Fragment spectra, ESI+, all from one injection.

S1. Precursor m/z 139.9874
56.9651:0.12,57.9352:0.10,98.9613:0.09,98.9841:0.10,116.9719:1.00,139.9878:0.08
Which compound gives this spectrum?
Likely inorganic or metal-containing ion. It comes off at 7.3 min.

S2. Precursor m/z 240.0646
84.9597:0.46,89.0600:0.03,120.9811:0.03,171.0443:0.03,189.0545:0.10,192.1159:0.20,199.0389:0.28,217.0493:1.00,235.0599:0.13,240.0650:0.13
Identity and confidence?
Reads as calcium adduct ion (CaC8H14N3O3+). It comes off at 7.5 min.

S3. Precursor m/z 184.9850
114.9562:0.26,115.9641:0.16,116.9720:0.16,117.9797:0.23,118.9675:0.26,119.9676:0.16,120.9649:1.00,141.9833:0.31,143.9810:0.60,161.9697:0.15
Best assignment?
Likely inorganic or metal-containing ion. It comes off at 7.4 min.

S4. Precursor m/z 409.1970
90.9770:0.07,95.0857:0.20 C7H11+,107.0855:0.25 C8H11+,109.1008:0.07 C8H13+,149.1323:0.06 C11H17+,177.1642:0.10 C13H21+,189.1632:0.07 C14H21+,205.1592:0.11 C14H21O+,217.0490:0.09 C12H9O4+,409.1982:1.00 C23H30NaO5+ precursor
What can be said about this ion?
Ion formula probably C23H30NaO5+. It comes off at 7.4 min.
Possible structures for C23H30O5 [M+Na]+ (probability): Robustadial a, CC(C)CC1CC2(CCC3CC2C3(C)C)Oc2c(C=O)c(O)c(C=O)c(O)c21, p=0.18 | Euglobal Ib, CC(C)CC1CC2(CCC3(C(C)C)CC23)Oc2c(C=O)c(O)c(C=O)c(O)c21, p=0.03 | other, p=0.79

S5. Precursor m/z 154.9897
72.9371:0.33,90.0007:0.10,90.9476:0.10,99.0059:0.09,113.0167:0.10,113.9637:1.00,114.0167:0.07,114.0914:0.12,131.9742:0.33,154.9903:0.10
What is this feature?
Reads as iron adduct ion (FeC4H7N2O+). It comes off at 7.5 min.

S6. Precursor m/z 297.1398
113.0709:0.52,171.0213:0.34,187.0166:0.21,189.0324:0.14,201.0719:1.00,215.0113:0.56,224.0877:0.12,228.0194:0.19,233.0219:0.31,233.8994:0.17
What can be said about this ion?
Likely metal adduct ion. It comes off at 7.4 min.

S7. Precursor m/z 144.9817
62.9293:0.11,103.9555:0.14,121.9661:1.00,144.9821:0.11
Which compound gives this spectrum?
Likely inorganic or metal-containing ion. It comes off at 7.7 min.

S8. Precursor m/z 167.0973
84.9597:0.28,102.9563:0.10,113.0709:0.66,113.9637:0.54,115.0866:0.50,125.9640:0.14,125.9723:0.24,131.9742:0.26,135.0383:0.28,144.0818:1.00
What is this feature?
Unknown. It comes off at 7.6 min.

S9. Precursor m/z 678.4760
57.0702:0.14 C4H9+,71.0856:0.33 C5H11+,85.1011:0.22 C6H13+,87.0440:0.16 C4H7O2+,89.0597:1.00 C4H9O2+,121.0648:0.12 C8H9O+,133.0858:0.56 C6H13O3+,165.0915:0.11 C10H13O2+,247.2053:0.30 C17H27O+,291.2317:0.25 C19H31O2+
Identity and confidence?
[M+NH4]+ of C35H64O11; a weak lead is CC(C)CCCCCCc1ccc(OCCOCCOCCOCCOCCOCCOCCOCCOCCOCCO)cc1 or something close to it. Likely class: Phenol ethers. It comes off at 7.8 min.
Possible structures for C35H64O11 [M+NH4]+ (probability): CCCCCCCCCc1ccc(OCCOCCOCCOCCOCCOCCOCCOCCOCCOCCO)cc1, p=0.29 | CCCCCCC(C)(C)c1ccc(OCCOCCOCCOCCOCCOCCOCCOCCOCCOCCO)cc1, p=0.14 | CC(C)C(C)CC(C)(C)c1ccc(OCCOCCOCCOCCOCCOCCOCCOCCOCCOCCO)cc1, p=0.06 | CC(C)CCCCCCc1ccc(OCCOCCOCCOCCOCCOCCOCCOCCOCCOCCO)cc1, p=0.03 | other, p=0.48

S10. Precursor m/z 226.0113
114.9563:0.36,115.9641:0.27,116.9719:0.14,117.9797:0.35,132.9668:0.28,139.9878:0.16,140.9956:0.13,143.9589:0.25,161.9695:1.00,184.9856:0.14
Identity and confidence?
Likely inorganic or metal-containing ion. It comes off at 7.4 min.

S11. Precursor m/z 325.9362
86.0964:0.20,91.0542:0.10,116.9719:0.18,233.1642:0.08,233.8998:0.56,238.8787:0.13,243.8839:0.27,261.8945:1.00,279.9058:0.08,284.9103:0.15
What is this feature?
Likely inorganic or metal-containing ion. It comes off at 7.5 min.

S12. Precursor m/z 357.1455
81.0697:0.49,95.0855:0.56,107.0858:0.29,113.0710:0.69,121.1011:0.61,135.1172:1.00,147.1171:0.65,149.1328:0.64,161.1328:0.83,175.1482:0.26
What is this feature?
Low-mass fragments fit 161.1328 C12H17+, 149.1328 C11H17+, 147.1171 C11H15+, 135.1172 C10H15+, 121.1011 C9H13+, 113.0710 C5H9N2O+, 107.0858 C8H11+, 95.0855 C7H11+, 81.0697 C6H9+. It comes off at 7.8 min.

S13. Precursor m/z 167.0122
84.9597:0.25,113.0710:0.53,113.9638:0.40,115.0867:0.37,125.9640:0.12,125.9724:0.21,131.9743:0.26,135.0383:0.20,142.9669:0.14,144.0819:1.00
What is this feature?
Likely inorganic or metal-containing ion. A better scan would help confirm this. It comes off at 7.6 min.

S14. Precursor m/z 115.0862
56.0498:0.03 C3H6N+ (C2H5NO lost),58.0654:0.22 C3H8N+ (C2H3NO lost),87.0916:0.14 C4H11N2+ (CO lost),115.0865:1.00 C5H11N2O+ precursor
Annotation?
Likely formula C5H10N2O ([M+H]+, ion C5H11N2O+). It comes off at 7.7 min.
Possible structures for C5H10N2O [M+H]+ (probability): 1,3-Dimethyl-2-imidazolidinone, CN1CCN(C)C1=O, p=0.34 | 1-methylpiperazin-2-one, CN1CCNCC1=O, p=0.07 | other, p=0.59

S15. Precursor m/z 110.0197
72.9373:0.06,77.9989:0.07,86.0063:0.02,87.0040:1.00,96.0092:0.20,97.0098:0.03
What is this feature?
Reads as magnesium adduct ion (MgC2H4N3O+). A better scan would help confirm this. It comes off at 7.7 min.

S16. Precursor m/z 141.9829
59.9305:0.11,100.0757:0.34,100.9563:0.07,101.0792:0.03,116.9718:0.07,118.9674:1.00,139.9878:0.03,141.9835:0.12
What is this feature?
Likely inorganic or metal-containing ion. It comes off at 7.6 min.

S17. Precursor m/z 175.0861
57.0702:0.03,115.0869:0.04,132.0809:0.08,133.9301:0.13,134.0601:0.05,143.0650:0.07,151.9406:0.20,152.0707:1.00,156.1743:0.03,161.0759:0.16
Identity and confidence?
Ion formula probably C10H11N2O+. The call may need more than this one scan. Much of the strong signal is not assigned to this ion. It comes off at 7.5 min.

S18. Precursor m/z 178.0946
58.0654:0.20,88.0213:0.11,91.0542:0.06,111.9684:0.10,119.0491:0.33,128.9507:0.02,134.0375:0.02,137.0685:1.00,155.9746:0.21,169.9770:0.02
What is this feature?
Low-mass fragments fit 58.0654 C3H8N+. It comes off at 7.8 min.

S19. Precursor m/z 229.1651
69.0702:0.10 C5H9+,95.0856:0.10 C7H11+,109.1011:0.13 C8H13+,115.0866:1.00 C5H11N2O+,116.9517:0.10,119.9752:0.16,123.1171:0.25,163.9649:0.13,164.9842:0.70,188.0000:0.13
Best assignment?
The ion is C10H21N4O2+. A better scan would help confirm this. It comes off at 7.6 min.

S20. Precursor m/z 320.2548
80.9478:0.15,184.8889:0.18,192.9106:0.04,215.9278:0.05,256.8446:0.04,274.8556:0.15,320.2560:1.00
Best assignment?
The ion is C18H35NNaO2+. This ion alone may not settle the call. It comes off at 7.4 min.

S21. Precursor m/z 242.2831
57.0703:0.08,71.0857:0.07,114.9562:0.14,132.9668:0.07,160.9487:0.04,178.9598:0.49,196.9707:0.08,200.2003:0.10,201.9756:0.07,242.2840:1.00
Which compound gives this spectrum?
Low-mass fragments fit 71.0857 C5H11+, 57.0703 C4H9+. It comes off at 7.7 min.

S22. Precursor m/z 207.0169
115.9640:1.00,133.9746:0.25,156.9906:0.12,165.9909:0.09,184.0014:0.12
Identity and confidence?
Likely inorganic or metal-containing ion. It comes off at 7.5 min.

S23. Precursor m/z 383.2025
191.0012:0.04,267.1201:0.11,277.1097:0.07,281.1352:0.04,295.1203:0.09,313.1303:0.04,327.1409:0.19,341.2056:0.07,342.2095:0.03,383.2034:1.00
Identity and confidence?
[M+Na]+ of C18H32O7; best candidate, uncertain: Tributyl citrate, CCCCOC(=O)CC(O)(CC(=O)OCCCC)C(=O)OCCCC. It comes off at 7.5 min.

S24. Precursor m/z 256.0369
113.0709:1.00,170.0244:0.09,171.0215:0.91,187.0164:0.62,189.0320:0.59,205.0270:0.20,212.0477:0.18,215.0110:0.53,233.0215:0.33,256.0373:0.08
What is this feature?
Precursor loses CO2 to 212.0477. Low-mass fragments fit 113.0709 C5H9N2O+. It comes off at 7.6 min.

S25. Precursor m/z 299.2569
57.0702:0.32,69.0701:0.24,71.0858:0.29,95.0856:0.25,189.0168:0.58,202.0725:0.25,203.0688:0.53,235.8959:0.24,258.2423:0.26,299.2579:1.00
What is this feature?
The ion is C18H35O3+. It comes off at 7.3 min.

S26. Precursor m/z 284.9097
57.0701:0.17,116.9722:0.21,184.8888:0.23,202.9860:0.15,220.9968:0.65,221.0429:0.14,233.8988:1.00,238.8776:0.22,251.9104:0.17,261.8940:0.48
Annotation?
Likely inorganic or metal-containing ion. It comes off at 7.8 min.

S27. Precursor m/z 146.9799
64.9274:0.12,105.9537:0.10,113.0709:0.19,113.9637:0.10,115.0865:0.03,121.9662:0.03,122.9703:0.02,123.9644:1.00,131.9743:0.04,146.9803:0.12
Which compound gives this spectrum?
Likely inorganic or metal-containing ion. It comes off at 7.5 min.

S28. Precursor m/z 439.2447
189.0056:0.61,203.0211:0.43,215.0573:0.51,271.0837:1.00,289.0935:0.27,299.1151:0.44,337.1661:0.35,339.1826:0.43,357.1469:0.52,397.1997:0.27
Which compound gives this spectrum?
Ion formula probably C25H36NaO5+. This ion alone may not settle the call. Much of the strong signal is not assigned to this ion. It comes off at 7.7 min.

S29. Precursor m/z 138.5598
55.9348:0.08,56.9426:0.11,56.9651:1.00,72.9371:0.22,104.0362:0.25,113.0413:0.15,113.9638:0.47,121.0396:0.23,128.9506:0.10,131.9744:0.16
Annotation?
Likely inorganic or metal-containing ion. It comes off at 7.5 min.

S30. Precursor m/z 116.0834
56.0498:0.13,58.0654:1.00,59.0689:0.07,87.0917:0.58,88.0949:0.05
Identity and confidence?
Low-mass fragments fit 58.0654 C3H8N+, 56.0498 C3H6N+. It comes off at 7.7 min.

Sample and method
Source: Pan troglodytes
Acquired on: Q Exactive
This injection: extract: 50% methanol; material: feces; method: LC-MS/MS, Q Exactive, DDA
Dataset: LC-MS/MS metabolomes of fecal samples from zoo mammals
